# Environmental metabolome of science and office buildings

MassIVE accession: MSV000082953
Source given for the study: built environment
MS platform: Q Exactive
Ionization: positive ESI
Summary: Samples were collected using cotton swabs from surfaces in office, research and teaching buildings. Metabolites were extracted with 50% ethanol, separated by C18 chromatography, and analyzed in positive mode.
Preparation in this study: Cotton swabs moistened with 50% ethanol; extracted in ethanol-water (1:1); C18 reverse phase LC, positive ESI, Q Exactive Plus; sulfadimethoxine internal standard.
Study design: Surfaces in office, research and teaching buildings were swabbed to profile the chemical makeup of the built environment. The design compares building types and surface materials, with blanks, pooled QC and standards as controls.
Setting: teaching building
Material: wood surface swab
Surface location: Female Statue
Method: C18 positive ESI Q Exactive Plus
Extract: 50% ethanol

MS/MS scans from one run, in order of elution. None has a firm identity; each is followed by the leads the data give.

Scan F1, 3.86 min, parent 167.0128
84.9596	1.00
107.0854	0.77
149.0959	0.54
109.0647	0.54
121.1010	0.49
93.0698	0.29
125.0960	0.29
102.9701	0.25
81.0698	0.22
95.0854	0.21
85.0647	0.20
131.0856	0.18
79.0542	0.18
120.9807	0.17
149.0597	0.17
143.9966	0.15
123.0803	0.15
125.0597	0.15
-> Reads as calcium adduct ion (CaC5H7N2O2+).

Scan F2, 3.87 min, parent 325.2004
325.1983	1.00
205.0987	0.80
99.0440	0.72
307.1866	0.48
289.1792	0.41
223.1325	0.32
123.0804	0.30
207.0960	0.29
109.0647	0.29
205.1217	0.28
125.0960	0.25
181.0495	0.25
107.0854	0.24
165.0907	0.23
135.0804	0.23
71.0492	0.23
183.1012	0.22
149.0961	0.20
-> Precursor loses 2 H2O to 289.1792. By mass alone: 149.0961 C10H13O+, 135.0804 C9H11O+, 125.0960 C8H13O+, 123.0804 C8H11O+, 109.0647 C7H9O+, 107.0854 C8H11+, 99.0440 C5H7O2+, 71.0492 C4H7O+.

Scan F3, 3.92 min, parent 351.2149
351.2140	1.00 C18H32NaO5+ precursor
333.2047	0.03
99.0440	0.02 C5H7O2+
251.1248	0.02 C12H20NaO4+
109.0648	0.02 C7H9O+
333.1674	0.02
131.0338	0.02 C5H7O4+
125.0959	0.01 C8H13O+
114.0911	0.01
165.0908	0.01 C10H13O2+
123.0803	0.01 C8H11O+
149.0961	0.01 C10H13O+
167.1066	0.01 C10H15O2+
315.1950	0.01
59.0494	0.01 C3H7O+
95.0854	0.01 C7H11+
107.0854	0.01 C8H11+
69.0699	0.01 C5H9+
-> C18H32NaO5+; most likely C18H32O5 as [M+Na]+. No structure assigned. A better scan would help confirm this.
Structure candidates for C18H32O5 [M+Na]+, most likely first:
  12-(5-ethyloxolan-2-yl)-7,12-dihydroxydodec-9-enoic acid, CCC1CCC(C(O)CC=CCC(O)CCCCCC(=O)O)O1: 0.11
  CCC(O)C1CC(O)C(CC=CCCCCCCCC(=O)O)O1: 0.04
  something else: 0.85

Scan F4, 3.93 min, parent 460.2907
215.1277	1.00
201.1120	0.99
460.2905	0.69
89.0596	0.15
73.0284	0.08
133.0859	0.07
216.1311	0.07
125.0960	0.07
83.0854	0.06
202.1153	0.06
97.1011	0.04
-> Candidate ion formulas, none certain: C23H42NO8+ 0.65. If C23H42NO8+: peaks explained: 215.1277 C11H19O4+, 201.1120 C10H17O4+, 133.0859 C6H13O3+, 125.0960 C8H13O+, 97.1011 C7H13+, 89.0596 C4H9O2+, 83.0854 C6H11+, 73.0284 C3H5O2+.

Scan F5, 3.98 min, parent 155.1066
95.0854	1.00 C7H11+
113.9636	0.87
109.1011	0.85 C8H13+
114.0912	0.78
131.9741	0.61
95.0491	0.58 C6H7O+
155.1064	0.48 C9H15O2+ precursor
67.0543	0.46 C5H7+
137.0960	0.37 C9H13O+
123.0439	0.33
98.9841	0.29
72.9371	0.29
71.0491	0.25 C4H7O+
97.0647	0.21 C6H9O+
99.0440	0.20 C5H7O2+
85.0283	0.20 C4H5O2+
109.0647	0.19 C7H9O+
81.0699	0.18 C6H9+
-> C9H15O2+; most likely C9H14O2 as [M+H]+. No structure assigned.
Structure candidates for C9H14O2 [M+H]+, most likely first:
  4-Oxo-2-nonenal, CCCCCC(=O)C=CC=O: 0.09
  5-pentyl-3H-furan-2-one, CCCCCC1=CCC(=O)O1: 0.09
  2-propan-2-ylcyclohexane-1,4-dione, CC(C)C1CC(=O)CCC1=O: 0.03
  something else: 0.79

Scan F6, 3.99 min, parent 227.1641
167.0701	1.00
109.1011	0.69 C8H13+
209.1527	0.65 C13H21O2+
151.1116	0.46 C10H15O+
123.0803	0.42 C8H11O+
177.0544	0.40
125.0960	0.35 C8H13O+
127.1116	0.35 C8H15O+
209.1172	0.33
99.0440	0.31 C5H7O2+
191.1429	0.31 C13H19O+
71.0491	0.29 C4H7O+
127.0752	0.27 C7H11O2+
107.0854	0.27 C8H11+
121.1011	0.24 C9H13+
209.0806	0.23
93.0698	0.22 C7H9+
133.1010	0.22 C10H13+
-> C13H23O3+; most likely C13H22O3 as [M+H]+. No structure assigned.

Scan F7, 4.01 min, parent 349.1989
349.1992	1.00 C18H30NaO5+ precursor
331.1904	0.04
99.0440	0.04 C5H7O2+
288.1953	0.03
135.0804	0.03 C9H11O+
107.0490	0.03 C7H7O+
125.0960	0.02 C8H13O+
85.0648	0.02 C5H9O+
123.0803	0.02 C8H11O+
173.0597	0.02 C11H9O2+
149.0961	0.02 C10H13O+
107.0854	0.02 C8H11+
183.1017	0.02 C10H15O3+
93.0698	0.02 C7H9+
165.0908	0.02 C10H13O2+
121.1009	0.02 C9H13+
109.0647	0.02 C7H9O+
95.0854	0.01 C7H11+
-> Tentative composition C18H30NaO5+. A better scan would help confirm this.

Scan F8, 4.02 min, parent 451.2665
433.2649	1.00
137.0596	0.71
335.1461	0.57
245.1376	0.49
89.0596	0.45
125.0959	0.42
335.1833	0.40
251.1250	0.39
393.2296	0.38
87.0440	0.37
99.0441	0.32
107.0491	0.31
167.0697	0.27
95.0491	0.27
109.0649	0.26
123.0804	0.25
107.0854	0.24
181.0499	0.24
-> By mass alone: 137.0596 C8H9O2+, 125.0959 C8H13O+, 123.0804 C8H11O+, 109.0649 C7H9O+, 107.0854 C8H11+, 107.0491 C7H7O+, 99.0441 C5H7O2+, 95.0491 C6H7O+, 89.0596 C4H9O2+, 87.0440 C4H7O2+. Often a marker: 89.0596 (polyethylene glycol unit); isomers are possible.

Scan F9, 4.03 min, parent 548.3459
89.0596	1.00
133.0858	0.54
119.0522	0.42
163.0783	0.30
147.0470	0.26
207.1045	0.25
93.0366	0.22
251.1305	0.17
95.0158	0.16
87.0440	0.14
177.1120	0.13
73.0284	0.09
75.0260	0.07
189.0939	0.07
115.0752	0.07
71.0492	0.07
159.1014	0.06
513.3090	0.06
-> By mass alone: 159.1014 C8H15O3+, 133.0858 C6H13O3+, 115.0752 C6H11O2+, 89.0596 C4H9O2+, 87.0440 C4H7O2+, 73.0284 C3H5O2+, 71.0492 C4H7O+. Often a marker: 133.0858 (polyethylene glycol unit), 89.0596 (polyethylene glycol unit); isomers are possible.

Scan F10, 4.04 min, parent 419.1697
330.1093	1.00 C18H18O6+•
315.0859	0.46 C17H15O6+
167.0701	0.43 C9H11O3+
331.1135	0.16
383.1483	0.12 C22H23O6+
217.0857	0.12 C13H13O3+
205.0858	0.11 C12H13O3+
247.0964	0.10 C14H15O4+
351.1220	0.09 C21H19O5+
343.1171	0.09 C19H19O6+
316.0897	0.07
401.1585	0.07 C22H25O7+
173.0594	0.06 C11H9O2+
107.0490	0.06 C7H7O+
369.1325	0.05 C21H21O6+
323.1266	0.05 C20H19O4+
291.1011	0.05 C19H15O3+
187.0750	0.04 C12H11O2+
-> [M+H]+ of C22H26O8; probably syringaresinol, COc1cc(C2OCC3C(c4cc(OC)c(O)c(OC)c4)OCC23)cc(OC)c1O or a near isomer.
Structure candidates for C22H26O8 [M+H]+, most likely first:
  syringaresinol, COc1cc(C2OCC3C(c4cc(OC)c(O)c(OC)c4)OCC23)cc(OC)c1O: 0.34
  something else: 0.66

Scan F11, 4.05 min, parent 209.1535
209.1532	1.00 C13H21O2+ precursor
149.0596	0.70
177.0544	0.62
133.1011	0.59 C10H13+
121.0647	0.47 C8H9O+
71.0491	0.41 C4H7O+
151.1116	0.40 C10H15O+
125.0595	0.38 C7H9O2+
107.0854	0.36 C8H11+
137.0960	0.32 C9H13O+
83.0490	0.32 C5H7O+
191.1428	0.32 C13H19O+
139.1116	0.31 C9H15O+
99.0440	0.29 C5H7O2+
123.0803	0.29 C8H11O+
81.0698	0.28 C6H9+
153.0908	0.28 C9H13O2+
191.0701	0.28
-> C13H21O2+; most likely C13H20O2 as [M+H]+. No structure assigned.

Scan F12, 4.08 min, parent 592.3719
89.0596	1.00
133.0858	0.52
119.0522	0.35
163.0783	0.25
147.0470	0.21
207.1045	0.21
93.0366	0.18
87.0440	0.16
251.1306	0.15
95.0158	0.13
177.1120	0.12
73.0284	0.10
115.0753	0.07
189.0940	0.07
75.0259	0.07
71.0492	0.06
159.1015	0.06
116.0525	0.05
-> By mass alone: 159.1015 C8H15O3+, 133.0858 C6H13O3+, 115.0753 C6H11O2+, 89.0596 C4H9O2+, 87.0440 C4H7O2+, 73.0284 C3H5O2+, 71.0492 C4H7O+. Often a marker: 133.0858 (polyethylene glycol unit), 89.0596 (polyethylene glycol unit); isomers are possible.

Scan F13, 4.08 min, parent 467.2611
467.2634	1.00 C23H40NaO8+ precursor
351.1772	0.12 C17H28NaO6+
251.1250	0.10 C12H20NaO4+
89.0596	0.10 C4H9O2+
449.2542	0.09
309.1664	0.08 C15H26NaO5+
409.2198	0.07 C20H34NaO7+
133.0858	0.05 C6H13O3+
99.0439	0.04 C5H7O2+
391.2085	0.03 C20H32NaO6+
87.0439	0.03 C4H7O2+
165.0898	0.03
265.1423	0.03 C15H21O4+
251.0888	0.02 C11H16NaO5+
109.0647	0.02 C7H9O+
291.1564	0.02 C15H24NaO4+
335.1832	0.02 C17H28NaO5+
81.0698	0.02 C6H9+
-> C23H40NaO8+; most likely C23H40O8 as [M+Na]+. No structure assigned.

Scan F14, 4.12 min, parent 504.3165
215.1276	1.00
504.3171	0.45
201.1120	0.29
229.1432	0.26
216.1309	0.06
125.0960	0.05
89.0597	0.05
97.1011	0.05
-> Candidate ion formulas, none certain: C25H46NO9+ 0.85. If C25H46NO9+: main product ions: 229.1432 C12H21O4+, 215.1276 C11H19O4+, 201.1120 C10H17O4+, 125.0960 C8H13O+, 97.1011 C7H13+, 89.0597 C4H9O2+.

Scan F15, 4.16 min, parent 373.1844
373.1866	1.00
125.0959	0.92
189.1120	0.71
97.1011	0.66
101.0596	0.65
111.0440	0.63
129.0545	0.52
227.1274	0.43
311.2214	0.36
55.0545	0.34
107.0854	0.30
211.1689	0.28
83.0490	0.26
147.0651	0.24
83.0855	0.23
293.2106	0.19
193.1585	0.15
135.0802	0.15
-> Precursor loses C6H10O4 to 227.1274. By mass alone: 147.0651 C6H11O4+, 135.0802 C9H11O+, 129.0545 C6H9O3+, 125.0959 C8H13O+, 111.0440 C6H7O2+, 107.0854 C8H11+, 101.0596 C5H9O2+, 97.1011 C7H13+, 83.0855 C6H11+, 83.0490 C5H7O+, 55.0545 C4H7+. Candidate ion formulas, none certain: C18H29O8+ 0.30.
